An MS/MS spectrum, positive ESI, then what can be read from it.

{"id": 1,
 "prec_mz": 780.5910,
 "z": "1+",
 "msms": [[364.2621, 0.138, "C18H39NO4P+"], [389.3447, 0.095], [390.2960, 0.470], [391.3150, 0.188], [392.3013, 0.190], [393.2580, 0.015], [417.3070, 0.084], [418.2849, 0.017], [600.6534, 0.011], [639.5975, 1.000, "C43H77NO2+•"], [762.5789, 0.112, "C45H81NO6P+ (H2O lost)"]]}
Assignment: Best ion formula, uncertain: C45H83NO7P+. RT = 22.9 min

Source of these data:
Organism or sample type: Homo sapiens
MS platform: LTQ Orbitrap Velos
Sample: strain: HEK293T-ACE2; material: cells; treatment: SARS-CoV-2 infection (USA-WA1/2020)
Dataset: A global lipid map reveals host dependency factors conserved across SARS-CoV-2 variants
